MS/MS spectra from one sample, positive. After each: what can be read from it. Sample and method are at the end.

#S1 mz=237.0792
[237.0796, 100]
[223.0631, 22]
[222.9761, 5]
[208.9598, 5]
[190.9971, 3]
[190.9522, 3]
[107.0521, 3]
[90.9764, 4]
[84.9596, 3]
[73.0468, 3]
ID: Likely siloxane background ion. Retention time: 12.7 min.

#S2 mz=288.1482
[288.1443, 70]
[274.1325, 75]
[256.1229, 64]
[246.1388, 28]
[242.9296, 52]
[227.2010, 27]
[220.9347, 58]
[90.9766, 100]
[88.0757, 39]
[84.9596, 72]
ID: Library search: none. Formula: undetermined. Precursor loses CH4O to 256.1229. Retention time: 12.7 min.

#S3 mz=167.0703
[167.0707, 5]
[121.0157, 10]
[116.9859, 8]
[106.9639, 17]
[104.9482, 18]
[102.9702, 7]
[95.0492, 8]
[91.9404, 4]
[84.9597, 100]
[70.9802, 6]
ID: Ion formula probably C9H11O3+. This scan alone may not settle the call. Some main peaks are unassigned, so the spectrum may be mixed. Retention time: 12.7 min.

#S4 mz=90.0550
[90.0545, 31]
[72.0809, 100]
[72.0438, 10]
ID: Ion formula C3H8NO2+; adduct and structure open. Retention time: 12.7 min.

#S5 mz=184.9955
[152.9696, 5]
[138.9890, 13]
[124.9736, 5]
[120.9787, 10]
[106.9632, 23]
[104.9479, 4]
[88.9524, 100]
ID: Likely inorganic or metal-containing ion. Retention time: 12.8 min.

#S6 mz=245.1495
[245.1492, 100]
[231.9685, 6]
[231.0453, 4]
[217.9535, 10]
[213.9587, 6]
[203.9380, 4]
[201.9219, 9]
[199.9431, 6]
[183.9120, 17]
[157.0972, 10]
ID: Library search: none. Formula: undetermined. Retention time: 12.8 min.

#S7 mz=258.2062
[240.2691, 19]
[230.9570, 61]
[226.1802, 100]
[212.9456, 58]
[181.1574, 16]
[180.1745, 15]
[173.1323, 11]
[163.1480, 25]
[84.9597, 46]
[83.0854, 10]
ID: Ion C14H28NO3+, likely [M+H]+ of C14H27NO3; structure open. Retention time: 12.8 min.

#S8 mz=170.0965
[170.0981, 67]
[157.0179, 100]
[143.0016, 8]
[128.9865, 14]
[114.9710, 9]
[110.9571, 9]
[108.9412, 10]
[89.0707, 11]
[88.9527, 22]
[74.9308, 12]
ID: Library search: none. Formula: undetermined. Retention time: 12.8 min.

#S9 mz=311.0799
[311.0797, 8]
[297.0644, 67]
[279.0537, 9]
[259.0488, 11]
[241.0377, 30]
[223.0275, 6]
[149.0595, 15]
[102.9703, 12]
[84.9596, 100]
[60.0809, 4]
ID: Likely calcium adduct ion: CaC13H19O6+. Retention time: 12.7 min.

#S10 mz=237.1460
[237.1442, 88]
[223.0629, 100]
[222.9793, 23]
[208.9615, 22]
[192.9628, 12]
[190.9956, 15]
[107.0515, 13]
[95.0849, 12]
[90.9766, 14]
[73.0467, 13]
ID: Likely siloxane background ion. Retention time: 12.7 min.

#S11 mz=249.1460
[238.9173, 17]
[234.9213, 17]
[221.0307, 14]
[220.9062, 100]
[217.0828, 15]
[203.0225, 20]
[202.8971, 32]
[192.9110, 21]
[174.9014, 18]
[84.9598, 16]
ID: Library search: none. Formula: undetermined. Retention time: 12.7 min.

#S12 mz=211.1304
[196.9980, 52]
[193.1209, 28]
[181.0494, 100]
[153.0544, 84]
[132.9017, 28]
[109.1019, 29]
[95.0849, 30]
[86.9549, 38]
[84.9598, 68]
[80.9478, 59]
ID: Ion formula probably C10H20NaO3+. This spectrum alone may not be enough to confirm it. Retention time: 12.8 min.

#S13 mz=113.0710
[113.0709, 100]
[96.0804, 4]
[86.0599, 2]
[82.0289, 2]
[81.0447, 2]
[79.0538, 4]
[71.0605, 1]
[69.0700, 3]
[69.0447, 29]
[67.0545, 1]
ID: Tentatively OCCn1ccnc1 (C5H8N2O, [M+H]+). Retention time: 12.8 min.
Chance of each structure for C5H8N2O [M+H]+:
OCCn1ccnc1 (0.58)
not listed (0.42)
Fragment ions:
69.0447 = C3H5N2+ (C2H4O lost)
81.0447 = C4H5N2+ (CH4O lost)
82.0289 = C4H4NO+ (CH5N lost)
86.0599 = C4H8NO+ (HCN lost)
113.0709 = C5H9N2O+ (precursor)

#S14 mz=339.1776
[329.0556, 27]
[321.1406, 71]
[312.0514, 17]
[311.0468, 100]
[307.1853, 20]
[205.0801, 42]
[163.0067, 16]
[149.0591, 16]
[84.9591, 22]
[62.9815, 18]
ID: Ion formula C16H28NaO6+; adduct and structure open. Another ion of the same compound would help confirm this. Retention time: 12.7 min.

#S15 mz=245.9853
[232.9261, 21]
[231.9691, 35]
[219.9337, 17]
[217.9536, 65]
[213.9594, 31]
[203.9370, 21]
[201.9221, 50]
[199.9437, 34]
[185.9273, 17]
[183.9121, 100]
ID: Likely inorganic or metal-containing ion. Retention time: 12.8 min.

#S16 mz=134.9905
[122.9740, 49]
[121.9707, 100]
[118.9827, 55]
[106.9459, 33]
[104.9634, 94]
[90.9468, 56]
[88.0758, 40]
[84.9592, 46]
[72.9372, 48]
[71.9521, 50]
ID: Likely inorganic or metal-containing ion. Retention time: 12.7 min.

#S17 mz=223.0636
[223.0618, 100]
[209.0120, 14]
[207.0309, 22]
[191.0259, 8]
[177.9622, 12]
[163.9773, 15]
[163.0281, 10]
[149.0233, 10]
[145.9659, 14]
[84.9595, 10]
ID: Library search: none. Formula: undetermined. Retention time: 12.7 min.

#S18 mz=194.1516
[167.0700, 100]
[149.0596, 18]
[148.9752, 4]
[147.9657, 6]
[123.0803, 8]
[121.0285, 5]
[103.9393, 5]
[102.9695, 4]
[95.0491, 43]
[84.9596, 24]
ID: Ion formula C10H21NNaO+; adduct and structure open. Another ion of the same compound would help confirm this. Some main peaks are unassigned, so the spectrum may be mixed. Retention time: 12.7 min.

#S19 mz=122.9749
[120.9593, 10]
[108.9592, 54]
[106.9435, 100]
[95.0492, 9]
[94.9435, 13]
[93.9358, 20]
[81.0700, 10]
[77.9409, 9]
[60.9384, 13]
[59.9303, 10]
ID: Likely inorganic or metal-containing ion. Retention time: 12.7 min.

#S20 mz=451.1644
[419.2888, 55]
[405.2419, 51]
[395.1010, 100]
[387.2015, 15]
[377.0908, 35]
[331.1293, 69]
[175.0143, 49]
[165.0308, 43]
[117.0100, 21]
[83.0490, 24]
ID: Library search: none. Formula: undetermined. Precursor loses C4H8 to 395.1010. Retention time: 12.7 min.

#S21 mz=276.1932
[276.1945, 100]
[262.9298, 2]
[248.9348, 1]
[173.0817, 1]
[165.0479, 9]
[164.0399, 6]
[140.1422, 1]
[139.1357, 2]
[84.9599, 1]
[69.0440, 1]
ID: Ion formula C15H27NNaO2+; adduct and structure open. Another ion of the same compound would help confirm this. Retention time: 12.7 min.

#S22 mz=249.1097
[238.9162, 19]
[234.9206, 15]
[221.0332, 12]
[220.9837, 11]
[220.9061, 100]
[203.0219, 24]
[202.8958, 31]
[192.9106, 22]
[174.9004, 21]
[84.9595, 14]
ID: Ion formula probably C12H18NaO4+. This spectrum alone may not be enough to confirm it. Some main peaks are unassigned, so the spectrum may be mixed. Retention time: 12.7 min.

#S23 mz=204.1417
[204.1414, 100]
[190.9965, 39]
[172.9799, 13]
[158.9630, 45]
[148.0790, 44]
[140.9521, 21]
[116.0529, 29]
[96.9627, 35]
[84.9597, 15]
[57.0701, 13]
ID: Ion formula probably C10H22NOS+. Retention time: 12.8 min.

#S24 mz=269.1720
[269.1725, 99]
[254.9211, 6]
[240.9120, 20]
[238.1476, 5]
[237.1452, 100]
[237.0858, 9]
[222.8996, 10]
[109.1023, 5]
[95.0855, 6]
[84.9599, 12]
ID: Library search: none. Formula: undetermined. Precursor loses CH4O to 237.1452. Retention time: 12.7 min.

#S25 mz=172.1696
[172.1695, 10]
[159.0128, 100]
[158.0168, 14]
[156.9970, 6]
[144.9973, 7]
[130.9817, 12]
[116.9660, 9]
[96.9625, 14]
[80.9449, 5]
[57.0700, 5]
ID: Ion formula C10H22NO+; adduct and structure open. This scan alone may not settle the call. Some main peaks are unassigned, so the spectrum may be mixed. Retention time: 12.8 min.

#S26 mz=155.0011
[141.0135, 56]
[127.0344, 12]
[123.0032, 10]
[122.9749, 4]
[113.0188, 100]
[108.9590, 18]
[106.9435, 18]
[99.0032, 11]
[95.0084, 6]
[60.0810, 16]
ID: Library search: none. Formula: undetermined. Precursor loses C2H6O to 108.9590. Retention time: 12.7 min.

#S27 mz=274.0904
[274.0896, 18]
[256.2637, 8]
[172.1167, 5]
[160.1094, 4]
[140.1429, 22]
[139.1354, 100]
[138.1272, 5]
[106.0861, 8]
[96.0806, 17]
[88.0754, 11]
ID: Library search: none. Formula: undetermined. Retention time: 12.8 min.

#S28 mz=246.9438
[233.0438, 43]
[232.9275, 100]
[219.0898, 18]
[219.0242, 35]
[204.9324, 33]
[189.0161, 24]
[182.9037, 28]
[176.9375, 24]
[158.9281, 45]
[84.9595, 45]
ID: Likely inorganic or metal-containing ion. Retention time: 12.8 min.

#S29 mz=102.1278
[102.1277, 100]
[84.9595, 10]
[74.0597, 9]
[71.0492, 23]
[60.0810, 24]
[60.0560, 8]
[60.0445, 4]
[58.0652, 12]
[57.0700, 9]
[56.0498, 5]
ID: Ion formula C6H16N+; adduct and structure open. Retention time: 12.8 min.

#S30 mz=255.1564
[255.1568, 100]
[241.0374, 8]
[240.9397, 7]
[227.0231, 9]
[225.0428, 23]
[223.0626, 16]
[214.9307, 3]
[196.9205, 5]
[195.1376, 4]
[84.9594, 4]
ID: Likely siloxane background ion. Retention time: 12.7 min.

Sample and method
Organism or sample type: Mus musculus
Mass spectrometer: Q Exactive HF
Material: pancreatic islets
Project: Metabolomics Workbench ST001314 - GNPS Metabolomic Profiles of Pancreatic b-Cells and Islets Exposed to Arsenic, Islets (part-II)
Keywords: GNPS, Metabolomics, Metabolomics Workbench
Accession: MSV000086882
